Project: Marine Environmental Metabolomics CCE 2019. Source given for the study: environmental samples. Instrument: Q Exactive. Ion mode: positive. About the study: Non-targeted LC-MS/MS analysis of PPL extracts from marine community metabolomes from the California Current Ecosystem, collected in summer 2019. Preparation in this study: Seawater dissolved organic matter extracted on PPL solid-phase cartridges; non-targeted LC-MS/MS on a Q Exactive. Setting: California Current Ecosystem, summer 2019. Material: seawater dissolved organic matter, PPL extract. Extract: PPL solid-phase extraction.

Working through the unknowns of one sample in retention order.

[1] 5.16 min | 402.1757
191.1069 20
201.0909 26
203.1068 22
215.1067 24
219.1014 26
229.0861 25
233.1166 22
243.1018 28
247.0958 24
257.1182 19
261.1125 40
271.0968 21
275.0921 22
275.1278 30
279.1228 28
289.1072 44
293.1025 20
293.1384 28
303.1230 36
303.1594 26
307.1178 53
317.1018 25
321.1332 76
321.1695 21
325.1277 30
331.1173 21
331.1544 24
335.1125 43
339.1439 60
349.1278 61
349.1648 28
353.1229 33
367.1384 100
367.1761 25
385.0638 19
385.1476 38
Likely formula C18H24O9 ([M+NH4]+, ion C18H28NO9+).
Peaks:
  191.1069 C12H15O2+
  201.0909 C13H13O2+
  203.1068 C13H15O2+
  215.1067 C14H15O2+
  219.1014 C13H15O3+
  243.1018 C15H15O3+
  257.1182 C16H17O3+
  261.1125 C15H17O4+
  271.0968 C16H15O4+
  275.0921 C15H15O5+
  275.1278 C16H19O4+
  279.1228 C15H19O5+
  289.1072 C16H17O5+
  293.1025 C15H17O6+
  293.1384 C16H21O5+
  303.1230 C17H19O5+ (CH9NO4 lost)
  307.1178 C16H19O6+ (C2H9NO3 lost)
  321.1332 C17H21O6+ (CH7NO3 lost)
  335.1125 C17H19O7+ (CH9NO2 lost)
  339.1439 C17H23O7+ (CH5NO2 lost)

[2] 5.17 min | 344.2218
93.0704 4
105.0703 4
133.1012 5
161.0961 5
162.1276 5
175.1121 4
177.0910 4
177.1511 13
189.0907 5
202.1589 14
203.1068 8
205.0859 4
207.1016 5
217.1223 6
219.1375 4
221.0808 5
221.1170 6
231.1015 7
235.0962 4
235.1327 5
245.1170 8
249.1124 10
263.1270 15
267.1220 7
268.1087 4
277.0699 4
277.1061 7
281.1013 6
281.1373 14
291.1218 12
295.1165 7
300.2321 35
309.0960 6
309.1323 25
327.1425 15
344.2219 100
Probably not a sample metabolite as such: calcium adduct ion, CaC15H34N3O3+.

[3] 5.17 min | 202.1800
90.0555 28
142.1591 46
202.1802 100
Likely formula C11H23NO2 ([M+H]+, ion C11H24NO2+). Likely class: Carboxylic acids and derivatives.
Peaks:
  90.0555 C3H8NO2+
  142.1591 C9H20N+ (C2H4O2 lost)
  202.1802 C11H24NO2+ (precursor)

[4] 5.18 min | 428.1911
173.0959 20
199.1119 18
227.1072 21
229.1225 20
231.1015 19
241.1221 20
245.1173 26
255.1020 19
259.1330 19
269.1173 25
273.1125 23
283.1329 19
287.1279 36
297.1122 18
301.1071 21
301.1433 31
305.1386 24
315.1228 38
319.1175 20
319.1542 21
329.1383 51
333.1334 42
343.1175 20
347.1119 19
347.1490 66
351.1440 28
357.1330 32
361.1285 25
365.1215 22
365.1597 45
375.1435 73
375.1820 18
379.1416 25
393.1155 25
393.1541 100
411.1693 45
Likely formula C20H26O9 ([M+NH4]+, ion C20H30NO9+).
Peaks:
  173.0959 C12H13O+
  199.1119 C14H15O+
  227.1072 C15H15O2+
  229.1225 C15H17O2+
  231.1015 C14H15O3+
  245.1173 C15H17O3+
  259.1330 C16H19O3+
  269.1173 C17H17O3+
  283.1329 C18H19O3+
  287.1279 C17H19O4+
  297.1122 C18H17O4+
  301.1071 C17H17O5+
  305.1386 C17H21O5+
  315.1228 C18H19O5+
  319.1542 C18H23O5+
  333.1334 C18H21O6+ (C2H9NO3 lost)
  347.1490 C19H23O6+ (CH7NO3 lost)
  351.1440 C18H23O7+ (C2H7NO2 lost)
  361.1285 C19H21O7+ (CH9NO2 lost)
  365.1597 C19H25O7+ (CH5NO2 lost)

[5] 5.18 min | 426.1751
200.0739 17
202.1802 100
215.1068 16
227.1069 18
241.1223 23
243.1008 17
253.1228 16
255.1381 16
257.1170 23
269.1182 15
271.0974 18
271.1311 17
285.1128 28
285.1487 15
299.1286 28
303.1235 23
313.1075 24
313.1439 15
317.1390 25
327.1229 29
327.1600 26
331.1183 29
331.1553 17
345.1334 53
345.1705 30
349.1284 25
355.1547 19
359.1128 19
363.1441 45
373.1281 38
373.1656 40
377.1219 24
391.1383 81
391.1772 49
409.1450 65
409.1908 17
Likely formula C20H24O9 ([M+NH4]+, ion C20H28NO9+).
Peaks:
  215.1068 C14H15O2+
  227.1069 C15H15O2+
  241.1223 C16H17O2+
  253.1228 C17H17O2+
  255.1381 C17H19O2+
  269.1182 C17H17O3+
  285.1128 C17H17O4+
  285.1487 C18H21O3+
  299.1286 C18H19O4+
  303.1235 C17H19O5+
  313.1075 C18H17O5+
  313.1439 C19H21O4+
  317.1390 C18H21O5+
  327.1229 C19H19O5+ (CH9NO4 lost)
  331.1183 C18H19O6+ (C2H9NO3 lost)
  331.1553 C19H23O5+ (CH5NO4 lost)
  345.1334 C19H21O6+ (CH7NO3 lost)
  349.1284 C18H21O7+ (C2H7NO2 lost)
  359.1128 C19H19O7+ (CH9NO2 lost)
  363.1441 C19H23O7+ (CH5NO2 lost)

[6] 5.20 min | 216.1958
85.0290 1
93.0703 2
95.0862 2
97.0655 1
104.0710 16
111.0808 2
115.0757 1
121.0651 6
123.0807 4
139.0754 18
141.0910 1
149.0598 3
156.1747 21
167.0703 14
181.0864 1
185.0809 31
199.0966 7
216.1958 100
Likely formula C12H25NO2 ([M+H]+, ion C12H26NO2+).

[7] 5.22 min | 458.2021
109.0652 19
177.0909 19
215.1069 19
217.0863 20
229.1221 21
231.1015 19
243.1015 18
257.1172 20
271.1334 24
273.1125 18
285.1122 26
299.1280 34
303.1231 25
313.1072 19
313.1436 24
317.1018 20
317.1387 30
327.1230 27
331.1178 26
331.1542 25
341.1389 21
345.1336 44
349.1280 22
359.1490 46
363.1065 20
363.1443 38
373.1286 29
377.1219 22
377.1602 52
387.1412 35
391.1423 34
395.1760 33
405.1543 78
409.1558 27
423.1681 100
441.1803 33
Likely formula C21H28O10 ([M+NH4]+, ion C21H32NO10+).
Peaks:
  109.0652 C7H9O+
  177.0909 C11H13O2+
  215.1069 C14H15O2+
  217.0863 C13H13O3+
  229.1221 C15H17O2+
  231.1015 C14H15O3+
  243.1015 C15H15O3+
  299.1280 C18H19O4+
  313.1072 C18H17O5+
  313.1436 C19H21O4+
  317.1387 C18H21O5+
  327.1230 C19H19O5+
  331.1178 C18H19O6+
  331.1542 C19H23O5+
  341.1389 C20H21O5+
  345.1336 C19H21O6+
  359.1490 C20H23O6+ (CH9NO4 lost)
  363.1443 C19H23O7+ (C2H9NO3 lost)
  373.1286 C20H21O7+ (CH11NO3 lost)
  377.1602 C20H25O7+ (CH7NO3 lost)

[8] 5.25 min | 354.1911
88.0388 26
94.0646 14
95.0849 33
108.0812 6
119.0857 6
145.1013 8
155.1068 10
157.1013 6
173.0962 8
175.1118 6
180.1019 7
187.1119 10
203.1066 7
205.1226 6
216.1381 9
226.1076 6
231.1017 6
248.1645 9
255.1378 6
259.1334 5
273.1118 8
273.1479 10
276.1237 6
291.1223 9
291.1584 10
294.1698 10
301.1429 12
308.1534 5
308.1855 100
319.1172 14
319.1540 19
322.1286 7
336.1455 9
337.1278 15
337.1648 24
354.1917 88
Likely formula C18H27NO6 ([M+H]+, ion C18H28NO6+).

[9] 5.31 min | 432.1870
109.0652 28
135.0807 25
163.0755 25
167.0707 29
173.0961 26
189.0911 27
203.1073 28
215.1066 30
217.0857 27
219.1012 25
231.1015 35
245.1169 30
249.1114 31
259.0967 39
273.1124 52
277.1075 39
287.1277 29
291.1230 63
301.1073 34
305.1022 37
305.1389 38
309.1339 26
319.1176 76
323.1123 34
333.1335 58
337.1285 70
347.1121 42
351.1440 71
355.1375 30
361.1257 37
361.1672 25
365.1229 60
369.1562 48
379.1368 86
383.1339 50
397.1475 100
The ion is C19H30NO10+.
Peaks:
  109.0652 C7H9O+
  135.0807 C9H11O+
  163.0755 C10H11O2+
  167.0707 C9H11O3+
  173.0961 C12H13O+
  189.0911 C12H13O2+
  203.1073 C13H15O2+
  215.1066 C14H15O2+
  217.0857 C13H13O3+
  231.1015 C14H15O3+
  273.1124 C16H17O4+
  291.1230 C16H19O5+
  301.1073 C17H17O5+
  305.1022 C16H17O6+
  305.1389 C17H21O5+
  309.1339 C16H21O6+
  319.1176 C17H19O6+
  333.1335 C18H21O6+ (CH9NO4 lost)
  337.1285 C17H21O7+ (C2H9NO3 lost)
  351.1440 C18H23O7+ (CH7NO3 lost)
  369.1562 C18H25O8+ (CH5NO2 lost)
  383.1339 C18H23O9+ (CH7NO lost)

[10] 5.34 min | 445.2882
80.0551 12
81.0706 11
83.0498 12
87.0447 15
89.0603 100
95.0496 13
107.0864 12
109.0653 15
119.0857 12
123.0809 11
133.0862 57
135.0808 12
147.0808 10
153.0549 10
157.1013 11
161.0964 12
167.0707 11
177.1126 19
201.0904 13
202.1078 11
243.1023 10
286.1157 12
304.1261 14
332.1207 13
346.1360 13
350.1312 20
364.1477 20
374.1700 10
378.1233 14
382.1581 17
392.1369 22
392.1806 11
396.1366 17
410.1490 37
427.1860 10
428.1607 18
By mass alone: 157.1013 C12H13+, 153.0549 C8H9O3+, 135.0808 C9H11O+, 133.0862 C6H13O3+, 123.0809 C8H11O+, 119.0857 C9H11+, 109.0653 C7H9O+, 107.0864 C8H11+, 95.0496 C6H7O+, 89.0603 C4H9O2+, 87.0447 C4H7O2+, 83.0498 C5H7O+, 81.0706 C6H9+. No formula scored well. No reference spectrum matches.

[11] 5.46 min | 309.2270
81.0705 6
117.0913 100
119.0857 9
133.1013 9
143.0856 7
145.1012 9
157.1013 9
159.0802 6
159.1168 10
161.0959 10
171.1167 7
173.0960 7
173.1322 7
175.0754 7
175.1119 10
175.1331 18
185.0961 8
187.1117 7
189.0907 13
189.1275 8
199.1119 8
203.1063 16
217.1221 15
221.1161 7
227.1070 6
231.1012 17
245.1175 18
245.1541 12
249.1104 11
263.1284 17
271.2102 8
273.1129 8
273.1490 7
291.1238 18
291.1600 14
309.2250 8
Likely formula C15H32O6 ([M+H]+, ion C15H33O6+). Some main peaks are unassigned, so the spectrum may be mixed.

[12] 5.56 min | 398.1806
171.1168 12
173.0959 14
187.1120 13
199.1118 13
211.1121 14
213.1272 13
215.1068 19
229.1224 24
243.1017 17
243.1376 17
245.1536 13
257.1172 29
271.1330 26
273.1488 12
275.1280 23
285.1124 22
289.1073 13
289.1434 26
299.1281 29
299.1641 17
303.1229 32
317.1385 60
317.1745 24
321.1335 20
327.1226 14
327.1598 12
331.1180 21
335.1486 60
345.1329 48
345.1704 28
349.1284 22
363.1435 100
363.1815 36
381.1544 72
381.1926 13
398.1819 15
Likely formula C19H24O8 ([M+NH4]+, ion C19H28NO8+).
Peaks:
  171.1168 C13H15+
  173.0959 C12H13O+
  187.1120 C13H15O+
  199.1118 C14H15O+
  211.1121 C15H15O+
  213.1272 C15H17O+
  215.1068 C14H15O2+
  229.1224 C15H17O2+
  245.1536 C16H21O2+
  257.1172 C16H17O3+
  271.1330 C17H19O3+
  273.1488 C17H21O3+
  275.1280 C16H19O4+
  285.1124 C17H17O4+
  289.1073 C16H17O5+
  289.1434 C17H21O4+
  299.1281 C18H19O4+ (CH9NO4 lost)
  303.1229 C17H19O5+ (C2H9NO3 lost)
  317.1385 C18H21O5+ (CH7NO3 lost)
  321.1335 C17H21O6+ (C2H7NO2 lost)
  331.1180 C18H19O6+ (CH9NO2 lost)
  349.1284 C18H21O7+ (CH7NO lost)
  381.1544 C19H25O8+ (NH3 lost)
  398.1819 C19H28NO8+ (precursor)

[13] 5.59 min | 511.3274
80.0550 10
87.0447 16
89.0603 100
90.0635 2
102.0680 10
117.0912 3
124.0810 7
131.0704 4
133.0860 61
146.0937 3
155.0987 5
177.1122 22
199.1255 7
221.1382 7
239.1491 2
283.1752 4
By mass alone: 133.0860 C6H13O3+, 89.0603 C4H9O2+, 87.0447 C4H7O2+. Candidate ion formulas, none certain: C28H47O8+ (score 0.32, explains 70%). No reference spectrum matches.

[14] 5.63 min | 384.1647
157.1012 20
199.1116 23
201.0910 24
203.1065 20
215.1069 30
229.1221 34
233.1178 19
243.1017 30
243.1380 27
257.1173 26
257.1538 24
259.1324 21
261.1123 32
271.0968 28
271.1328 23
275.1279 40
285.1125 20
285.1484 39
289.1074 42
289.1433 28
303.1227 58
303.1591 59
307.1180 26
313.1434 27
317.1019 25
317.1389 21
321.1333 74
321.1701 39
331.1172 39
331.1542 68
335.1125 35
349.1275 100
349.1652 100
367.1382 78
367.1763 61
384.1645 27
Likely formula C18H22O8 ([M+NH4]+, ion C18H26NO8+).
Peaks:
  157.1012 C12H13+
  199.1116 C14H15O+
  201.0910 C13H13O2+
  203.1065 C13H15O2+
  215.1069 C14H15O2+
  229.1221 C15H17O2+
  233.1178 C14H17O3+
  243.1017 C15H15O3+
  243.1380 C16H19O2+
  257.1173 C16H17O3+
  257.1538 C17H21O2+
  261.1123 C15H17O4+
  271.0968 C16H15O4+
  271.1328 C17H19O3+
  275.1279 C16H19O4+
  285.1125 C17H17O4+ (CH9NO4 lost)
  289.1074 C16H17O5+ (C2H9NO3 lost)
  303.1227 C17H19O5+ (CH7NO3 lost)
  307.1180 C16H19O6+ (C2H7NO2 lost)
  321.1333 C17H21O6+ (CH5NO2 lost)
  335.1125 C17H19O7+ (CH7NO lost)
  384.1645 C18H26NO8+ (precursor)

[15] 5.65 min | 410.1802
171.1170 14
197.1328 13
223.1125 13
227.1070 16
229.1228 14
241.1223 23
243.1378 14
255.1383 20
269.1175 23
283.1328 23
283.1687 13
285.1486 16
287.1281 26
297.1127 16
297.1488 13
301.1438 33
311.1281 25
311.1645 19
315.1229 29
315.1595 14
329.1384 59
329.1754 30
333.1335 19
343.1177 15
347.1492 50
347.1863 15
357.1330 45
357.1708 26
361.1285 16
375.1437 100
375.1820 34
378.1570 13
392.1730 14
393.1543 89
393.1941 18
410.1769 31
Likely formula C20H24O8 ([M+NH4]+, ion C20H28NO8+).
Peaks:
  171.1170 C13H15+
  197.1328 C15H17+
  223.1125 C16H15O+
  227.1070 C15H15O2+
  229.1228 C15H17O2+
  241.1223 C16H17O2+
  243.1378 C16H19O2+
  255.1383 C17H19O2+
  269.1175 C17H17O3+
  283.1328 C18H19O3+
  285.1486 C18H21O3+
  287.1281 C17H19O4+
  297.1127 C18H17O4+
  297.1488 C19H21O3+
  301.1438 C18H21O4+
  311.1281 C19H19O4+ (CH9NO4 lost)
  315.1229 C18H19O5+ (C2H9NO3 lost)
  315.1595 C19H23O4+ (CH5NO4 lost)
  329.1384 C19H21O5+ (CH7NO3 lost)
  333.1335 C18H21O6+ (C2H7NO2 lost)
  343.1177 C19H19O6+ (CH9NO2 lost)
  347.1492 C19H23O6+ (CH5NO2 lost)
  361.1285 C19H21O7+ (CH7NO lost)
  378.1570 C19H24NO7+ (CH4O lost)
  392.1730 C20H26NO7+ (H2O lost)
